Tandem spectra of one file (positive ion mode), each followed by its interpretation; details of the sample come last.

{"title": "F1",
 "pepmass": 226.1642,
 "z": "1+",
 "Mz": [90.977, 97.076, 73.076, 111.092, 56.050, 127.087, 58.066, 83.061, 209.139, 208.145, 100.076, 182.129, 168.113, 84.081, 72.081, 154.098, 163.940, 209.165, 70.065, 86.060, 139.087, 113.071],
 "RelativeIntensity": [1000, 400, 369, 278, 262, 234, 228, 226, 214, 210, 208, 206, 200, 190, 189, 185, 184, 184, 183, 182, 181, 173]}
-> Low-mass fragments fit 84.081 C5H10N+, 73.076 C3H9N2+, 72.081 C4H10N+, 70.065 C4H8N+, 58.066 C3H8N+, 56.050 C3H6N+. Elutes at 20 s.

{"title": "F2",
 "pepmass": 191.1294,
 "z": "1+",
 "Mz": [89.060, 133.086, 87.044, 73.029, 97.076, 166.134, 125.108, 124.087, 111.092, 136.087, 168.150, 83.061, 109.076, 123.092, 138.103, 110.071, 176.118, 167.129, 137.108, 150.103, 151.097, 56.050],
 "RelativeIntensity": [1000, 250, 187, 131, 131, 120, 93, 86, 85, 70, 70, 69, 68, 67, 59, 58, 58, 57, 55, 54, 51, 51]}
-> Low-mass fragments fit 151.097 C6H15O4+, 150.103 C8H12N3+, 138.103 C7H12N3+, 137.108 C8H13N2+, 136.087 C7H10N3+, 133.086 C6H13O3+, 124.087 C6H10N3+, 123.092 C7H11N2+, 111.092 C6H11N2+, 110.071 C5H8N3+, 109.076 C6H9N2+, 97.076 C5H9N2+, 89.060 C4H9O2+, 87.044 C4H7O2+, 83.061 C4H7N2+, 73.029 C3H5O2+, 56.050 C3H6N+. Elutes at 21 s.

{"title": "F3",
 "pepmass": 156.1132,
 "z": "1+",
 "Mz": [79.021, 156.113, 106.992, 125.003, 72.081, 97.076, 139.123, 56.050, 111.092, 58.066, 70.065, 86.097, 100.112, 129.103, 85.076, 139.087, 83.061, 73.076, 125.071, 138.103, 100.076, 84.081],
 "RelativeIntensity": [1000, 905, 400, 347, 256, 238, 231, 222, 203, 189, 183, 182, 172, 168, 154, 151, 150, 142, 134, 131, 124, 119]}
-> Ion C7H14N3O+, likely [M+H]+ of C7H13N3O; structure open. (p = 0.79). Elutes at 22 s.
Annotated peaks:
- 56.050 C3H6N+
- 58.066 C3H8N+ loss of C4H6N2O
- 70.065 C4H8N+ loss of C3H6N2O
- 72.081 C4H10N+ loss of C3H4N2O
- 73.076 C3H9N2+ loss of C4H5NO
- 83.061 C4H7N2+ loss of C3H7NO
- 84.081 C5H10N+ loss of C2H4N2O
- 85.076 C4H9N2+ loss of C3H5NO
- 86.097 C5H12N+ loss of C2H2N2O
- 97.076 C5H9N2+ loss of C2H5NO
- 100.076 C5H10NO+ loss of C2H4N2
- 100.112 C6H14N+ loss of CN2O
- 111.092 C6H11N2+ loss of CH3NO
- 125.071 C6H9N2O+ loss of CH5N
- 129.103 C6H13N2O+ loss of HCN
- 138.103 C7H12N3+ loss of H2O
- 139.087 C7H11N2O+ loss of NH3
- 156.113 C7H14N3O+ (precursor)

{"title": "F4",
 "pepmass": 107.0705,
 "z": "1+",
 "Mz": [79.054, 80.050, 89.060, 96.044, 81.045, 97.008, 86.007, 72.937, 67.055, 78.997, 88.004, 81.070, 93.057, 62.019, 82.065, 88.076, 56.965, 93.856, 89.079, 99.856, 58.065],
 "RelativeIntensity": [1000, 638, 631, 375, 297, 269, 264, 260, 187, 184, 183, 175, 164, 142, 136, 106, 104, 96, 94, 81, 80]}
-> The ion is C4H11O3+. Some main peaks are unassigned, so the spectrum may be mixed. Elutes at 23 s.

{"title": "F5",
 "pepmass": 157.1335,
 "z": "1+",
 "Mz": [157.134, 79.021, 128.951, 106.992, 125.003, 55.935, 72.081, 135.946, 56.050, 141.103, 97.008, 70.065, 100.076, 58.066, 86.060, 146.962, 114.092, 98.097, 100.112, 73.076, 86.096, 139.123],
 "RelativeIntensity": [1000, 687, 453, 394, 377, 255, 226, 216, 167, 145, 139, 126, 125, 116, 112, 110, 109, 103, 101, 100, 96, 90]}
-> Ion C8H17N2O+, likely [M+H]+ of C8H16N2O; structure open. Elutes at 24 s.

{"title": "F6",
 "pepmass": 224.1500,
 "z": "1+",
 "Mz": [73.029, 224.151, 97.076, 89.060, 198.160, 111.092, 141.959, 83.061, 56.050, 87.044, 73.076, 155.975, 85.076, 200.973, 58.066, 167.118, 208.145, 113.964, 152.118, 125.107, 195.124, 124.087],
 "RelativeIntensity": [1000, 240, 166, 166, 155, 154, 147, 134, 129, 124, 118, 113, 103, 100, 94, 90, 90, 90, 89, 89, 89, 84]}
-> Low-mass fragments fit 167.118 C9H15N2O+, 152.118 C8H14N3+, 125.107 C7H13N2+, 124.087 C6H10N3+, 111.092 C6H11N2+, 97.076 C5H9N2+, 89.060 C4H9O2+, 85.076 C4H9N2+, 83.061 C4H7N2+, 73.076 C3H9N2+, 58.066 C3H8N+. Tentative formulas, best first: C9H22NO5+ (32% of fragment height). Elutes at 24 s.

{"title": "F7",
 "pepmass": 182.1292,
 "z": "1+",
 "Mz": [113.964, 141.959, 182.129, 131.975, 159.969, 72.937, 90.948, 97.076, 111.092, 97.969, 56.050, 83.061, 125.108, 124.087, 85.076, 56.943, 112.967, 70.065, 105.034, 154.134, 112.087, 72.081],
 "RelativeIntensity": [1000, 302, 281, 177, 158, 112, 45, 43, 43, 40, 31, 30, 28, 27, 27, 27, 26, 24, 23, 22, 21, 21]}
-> Ion formula probably C9H16N3O+. This spectrum alone may not be enough to confirm it. Some main peaks are unassigned, so the spectrum may be mixed. Elutes at 25 s.

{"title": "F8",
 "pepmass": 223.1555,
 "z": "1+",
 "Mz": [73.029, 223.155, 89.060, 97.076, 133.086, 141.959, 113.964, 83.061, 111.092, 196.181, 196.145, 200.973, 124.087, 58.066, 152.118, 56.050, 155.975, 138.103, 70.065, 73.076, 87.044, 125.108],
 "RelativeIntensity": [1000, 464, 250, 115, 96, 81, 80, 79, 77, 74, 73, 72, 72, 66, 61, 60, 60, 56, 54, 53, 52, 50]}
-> Low-mass fragments fit 152.118 C8H14N3+, 138.103 C7H12N3+, 133.086 C6H13O3+, 125.108 C7H13N2+, 124.087 C6H10N3+, 111.092 C6H11N2+, 97.076 C5H9N2+, 89.060 C4H9O2+, 83.061 C4H7N2+, 73.076 C3H9N2+, 70.065 C4H8N+, 58.066 C3H8N+, 56.050 C3H6N+. Elutes at 25 s.

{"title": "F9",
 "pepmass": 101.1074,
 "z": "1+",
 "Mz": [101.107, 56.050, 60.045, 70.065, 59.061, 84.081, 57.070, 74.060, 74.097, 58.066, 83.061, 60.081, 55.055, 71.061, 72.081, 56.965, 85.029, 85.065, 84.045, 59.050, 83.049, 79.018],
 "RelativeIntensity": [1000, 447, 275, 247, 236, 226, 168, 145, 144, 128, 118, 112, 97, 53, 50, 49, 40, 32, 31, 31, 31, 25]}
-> Ion C5H13N2+, likely [M+H]+ of C5H12N2; structure open. (p = 0.86). Elutes at 29 s.
Annotated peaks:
- 55.055 C4H7+ loss of CH6N2
- 56.050 C3H6N+ loss of C2H7N
- 57.070 C4H9+ loss of CH4N2
- 58.066 C3H8N+ loss of C2H5N
- 59.061 C2H7N2+ loss of C3H6
- 60.081 C3H10N+ loss of C2H3N
- 70.065 C4H8N+ loss of CH5N
- 71.061 C3H7N2+ loss of C2H6
- 72.081 C4H10N+ loss of CH3N
- 74.097 C4H12N+ loss of HCN
- 84.081 C5H10N+ loss of NH3
- 101.107 C5H13N2+ (precursor)

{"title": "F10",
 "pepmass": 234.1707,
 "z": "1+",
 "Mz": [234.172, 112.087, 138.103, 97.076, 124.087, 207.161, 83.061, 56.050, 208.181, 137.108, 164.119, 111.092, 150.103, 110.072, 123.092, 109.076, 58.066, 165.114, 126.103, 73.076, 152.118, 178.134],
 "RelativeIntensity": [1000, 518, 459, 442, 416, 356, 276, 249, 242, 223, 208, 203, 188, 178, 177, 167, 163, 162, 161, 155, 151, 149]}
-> Precursor loses HCN to 207.161. Low-mass fragments fit 165.114 C8H13N4+, 164.119 C9H14N3+, 152.118 C8H14N3+, 150.103 C8H12N3+, 138.103 C7H12N3+, 137.108 C8H13N2+, 126.103 C6H12N3+, 124.087 C6H10N3+, 123.092 C7H11N2+, 112.087 C5H10N3+, 111.092 C6H11N2+, 110.072 C5H8N3+, 109.076 C6H9N2+, 97.076 C5H9N2+, 83.061 C4H7N2+, 73.076 C3H9N2+, 58.066 C3H8N+, 56.050 C3H6N+. Tentative formulas, best first: C12H20N5+ (95% of fragment height). Elutes at 30 s.

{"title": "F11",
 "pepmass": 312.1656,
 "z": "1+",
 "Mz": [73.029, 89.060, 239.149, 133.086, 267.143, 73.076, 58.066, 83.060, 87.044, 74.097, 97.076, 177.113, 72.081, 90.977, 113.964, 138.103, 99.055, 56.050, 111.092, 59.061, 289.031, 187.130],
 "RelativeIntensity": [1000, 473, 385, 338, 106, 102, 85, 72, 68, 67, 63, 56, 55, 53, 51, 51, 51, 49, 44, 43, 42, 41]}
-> Ion C12H26NO8+, likely [M+NH4]+ of C12H22O8; structure open. (p = 0.72). Elutes at 30 s.
Annotated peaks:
- 73.029 C3H5O2+
- 87.044 C4H7O2+
- 89.060 C4H9O2+
- 133.086 C6H13O3+
- 177.113 C8H17O4+
- 239.149 C10H23O6+ loss of C2H3NO2
- 267.143 C11H23O7+ loss of CH3NO
Candidates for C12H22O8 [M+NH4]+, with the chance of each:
- O=COCCOCCOCCOCCOCCOC=O (in silico) 0.18
- not listed 0.82

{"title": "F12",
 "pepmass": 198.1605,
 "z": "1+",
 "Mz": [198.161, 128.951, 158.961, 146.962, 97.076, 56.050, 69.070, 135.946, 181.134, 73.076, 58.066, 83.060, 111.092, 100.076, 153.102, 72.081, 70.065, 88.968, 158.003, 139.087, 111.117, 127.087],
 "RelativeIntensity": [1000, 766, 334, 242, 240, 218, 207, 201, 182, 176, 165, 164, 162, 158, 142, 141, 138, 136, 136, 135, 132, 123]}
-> Precursor loses NH3 to 181.134, C2H7N to 153.102, C3H9N to 139.087. Low-mass fragments fit 153.102 C8H13N2O+, 139.087 C7H11N2O+, 127.087 C6H11N2O+, 111.117 C8H15+, 111.092 C6H11N2+, 100.076 C5H10NO+, 97.076 C5H9N2+, 83.060 C4H7N2+, 73.076 C3H9N2+, 72.081 C4H10N+, 70.065 C4H8N+, 69.070 C5H9+, 58.066 C3H8N+, 56.050 C3H6N+. Elutes at 33 s.

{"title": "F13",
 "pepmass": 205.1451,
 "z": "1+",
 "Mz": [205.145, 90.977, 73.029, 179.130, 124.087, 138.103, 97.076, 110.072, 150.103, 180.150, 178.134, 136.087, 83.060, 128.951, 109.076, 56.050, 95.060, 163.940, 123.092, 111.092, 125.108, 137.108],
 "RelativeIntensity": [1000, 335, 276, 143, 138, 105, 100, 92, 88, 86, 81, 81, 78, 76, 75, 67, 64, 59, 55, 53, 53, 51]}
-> Precursor loses HCN to 178.134. Low-mass fragments fit 150.103 C8H12N3+, 138.103 C7H12N3+, 137.108 C8H13N2+, 136.087 C7H10N3+, 125.108 C7H13N2+, 124.087 C6H10N3+, 123.092 C7H11N2+, 111.092 C6H11N2+, 110.072 C5H8N3+, 109.076 C6H9N2+, 97.076 C5H9N2+, 95.060 C5H7N2+, 83.060 C4H7N2+, 73.029 C3H5O2+, 56.050 C3H6N+. Elutes at 35 s.

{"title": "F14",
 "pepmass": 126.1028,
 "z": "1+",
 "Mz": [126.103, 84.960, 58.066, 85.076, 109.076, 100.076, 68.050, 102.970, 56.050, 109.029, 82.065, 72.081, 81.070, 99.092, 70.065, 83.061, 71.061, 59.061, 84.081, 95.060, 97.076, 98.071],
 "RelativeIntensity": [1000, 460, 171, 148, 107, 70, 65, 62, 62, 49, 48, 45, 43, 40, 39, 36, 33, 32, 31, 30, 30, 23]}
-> Ion formula probably C6H12N3+. Elutes at 37 s.

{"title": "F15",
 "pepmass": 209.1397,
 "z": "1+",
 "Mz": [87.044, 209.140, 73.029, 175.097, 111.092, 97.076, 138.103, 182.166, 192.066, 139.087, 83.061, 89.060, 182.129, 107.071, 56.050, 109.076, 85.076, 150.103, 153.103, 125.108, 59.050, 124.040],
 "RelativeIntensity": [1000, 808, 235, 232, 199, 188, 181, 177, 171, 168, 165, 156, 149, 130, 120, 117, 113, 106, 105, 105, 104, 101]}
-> Precursor loses HCN to 182.129. Low-mass fragments fit 153.103 C8H13N2O+, 150.103 C8H12N3+, 139.087 C7H11N2O+, 138.103 C7H12N3+, 125.108 C7H13N2+, 111.092 C6H11N2+, 109.076 C6H9N2+, 107.071 C4H11O3+, 97.076 C5H9N2+, 89.060 C4H9O2+, 85.076 C4H9N2+, 83.061 C4H7N2+, 59.050 C3H7O+, 56.050 C3H6N+. Elutes at 39 s.

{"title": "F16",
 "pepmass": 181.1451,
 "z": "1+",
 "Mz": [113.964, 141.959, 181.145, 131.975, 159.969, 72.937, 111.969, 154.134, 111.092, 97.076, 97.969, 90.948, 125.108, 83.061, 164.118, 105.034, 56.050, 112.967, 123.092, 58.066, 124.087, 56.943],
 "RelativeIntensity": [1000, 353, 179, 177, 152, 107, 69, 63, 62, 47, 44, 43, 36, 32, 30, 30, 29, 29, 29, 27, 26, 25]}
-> Ion formula probably C9H17N4+. This spectrum alone may not be enough to confirm it. Some main peaks are unassigned, so the spectrum may be mixed. Elutes at 39 s.

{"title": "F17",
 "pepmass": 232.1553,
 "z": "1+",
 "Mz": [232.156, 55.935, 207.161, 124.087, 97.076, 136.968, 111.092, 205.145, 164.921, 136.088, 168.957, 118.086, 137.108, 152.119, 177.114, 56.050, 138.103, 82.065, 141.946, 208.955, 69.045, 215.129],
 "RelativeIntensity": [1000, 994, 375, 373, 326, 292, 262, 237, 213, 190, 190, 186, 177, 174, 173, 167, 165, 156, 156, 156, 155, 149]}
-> Precursor loses NH3 to 215.129, HCN to 205.145. Low-mass fragments fit 152.119 C8H14N3+, 138.103 C7H12N3+, 137.108 C8H13N2+, 124.087 C6H10N3+, 118.086 C5H12NO2+, 111.092 C6H11N2+, 97.076 C5H9N2+, 82.065 C5H8N+, 69.045 C3H5N2+, 56.050 C3H6N+. Elutes at 43 s.

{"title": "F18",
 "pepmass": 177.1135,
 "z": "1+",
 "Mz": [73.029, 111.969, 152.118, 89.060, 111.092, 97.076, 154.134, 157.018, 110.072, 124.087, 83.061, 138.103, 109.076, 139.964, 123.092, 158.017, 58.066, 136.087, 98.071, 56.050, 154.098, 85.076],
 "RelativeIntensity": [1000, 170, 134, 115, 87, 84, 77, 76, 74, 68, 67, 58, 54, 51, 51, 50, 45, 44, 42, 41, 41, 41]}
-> Ion formula probably C9H13N4+. This spectrum alone may not be enough to confirm it. Some main peaks are unassigned, so the spectrum may be mixed. Elutes at 43 s.

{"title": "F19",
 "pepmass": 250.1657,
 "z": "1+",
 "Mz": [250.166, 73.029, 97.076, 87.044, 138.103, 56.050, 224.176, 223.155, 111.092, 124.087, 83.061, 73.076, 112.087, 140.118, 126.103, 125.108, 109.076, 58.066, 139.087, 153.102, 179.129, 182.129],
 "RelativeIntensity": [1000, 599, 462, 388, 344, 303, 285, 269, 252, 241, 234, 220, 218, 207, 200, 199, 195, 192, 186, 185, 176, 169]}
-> Precursor loses HCN to 223.155. Low-mass fragments fit 153.102 C8H13N2O+, 140.118 C7H14N3+, 139.087 C7H11N2O+, 138.103 C7H12N3+, 126.103 C6H12N3+, 125.108 C7H13N2+, 124.087 C6H10N3+, 112.087 C5H10N3+, 111.092 C6H11N2+, 109.076 C6H9N2+, 97.076 C5H9N2+, 87.044 C4H7O2+, 83.061 C4H7N2+, 73.076 C3H9N2+, 73.029 C3H5O2+, 58.066 C3H8N+, 56.050 C3H6N+. Elutes at 43 s.

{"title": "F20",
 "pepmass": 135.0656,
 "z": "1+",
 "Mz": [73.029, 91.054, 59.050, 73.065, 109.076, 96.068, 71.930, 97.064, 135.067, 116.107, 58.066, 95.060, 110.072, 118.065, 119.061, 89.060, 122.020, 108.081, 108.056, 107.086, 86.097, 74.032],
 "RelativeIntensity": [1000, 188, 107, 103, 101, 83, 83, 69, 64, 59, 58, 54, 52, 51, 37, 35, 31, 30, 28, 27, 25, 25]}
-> Ion C5H11O4+, likely [M+H]+ of C5H10O4; structure open. (p = 0.88). Elutes at 43 s.
Annotated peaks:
- 59.050 C3H7O+ loss of C2H4O3
- 73.029 C3H5O2+ loss of C2H6O2
- 73.065 C4H9O+ loss of CH2O3

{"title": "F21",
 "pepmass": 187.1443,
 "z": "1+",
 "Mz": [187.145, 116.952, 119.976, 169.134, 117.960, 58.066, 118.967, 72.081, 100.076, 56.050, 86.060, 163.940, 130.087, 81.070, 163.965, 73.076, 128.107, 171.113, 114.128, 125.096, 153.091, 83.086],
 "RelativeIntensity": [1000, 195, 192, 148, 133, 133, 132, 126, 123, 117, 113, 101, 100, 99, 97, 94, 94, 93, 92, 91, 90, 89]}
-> Ion C9H19N2O2+, likely [M+H]+ of C9H18N2O2; structure open. (p = 0.73). Elutes at 44 s.
Annotated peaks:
- 56.050 C3H6N+
- 58.066 C3H8N+
- 72.081 C4H10N+
- 73.076 C3H9N2+
- 81.070 C6H9+
- 83.086 C6H11+
- 86.060 C4H8NO+
- 100.076 C5H10NO+ loss of C4H9NO
- 114.128 C7H16N+ loss of C2H3NO2
- 125.096 C8H13O+ loss of CH6N2O
- 128.107 C7H14NO+ loss of C2H5NO
- 130.087 C6H12NO2+ loss of C3H7N
- 169.134 C9H17N2O+ loss of H2O
- 171.113 C8H15N2O2+ loss of CH4
- 187.145 C9H19N2O2+ (precursor)

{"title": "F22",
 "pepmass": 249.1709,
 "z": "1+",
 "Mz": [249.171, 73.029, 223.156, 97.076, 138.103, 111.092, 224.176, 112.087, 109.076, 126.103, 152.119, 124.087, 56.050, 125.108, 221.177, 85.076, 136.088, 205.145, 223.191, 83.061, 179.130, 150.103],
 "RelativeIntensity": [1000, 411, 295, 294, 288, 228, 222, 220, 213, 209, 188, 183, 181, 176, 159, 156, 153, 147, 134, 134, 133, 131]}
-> Precursor loses CO to 221.177. Low-mass fragments fit 152.119 C8H14N3+, 150.103 C8H12N3+, 138.103 C7H12N3+, 126.103 C6H12N3+, 125.108 C7H13N2+, 124.087 C6H10N3+, 112.087 C5H10N3+, 111.092 C6H11N2+, 109.076 C6H9N2+, 97.076 C5H9N2+, 85.076 C4H9N2+, 83.061 C4H7N2+, 73.029 C3H5O2+, 56.050 C3H6N+. Elutes at 45 s.

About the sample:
Instrument: Q Exactive
Study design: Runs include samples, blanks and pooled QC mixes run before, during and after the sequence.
Method: start of sequence
Run type: pooled QC
Dataset: Laboratory UC Berkeley Metabolomics
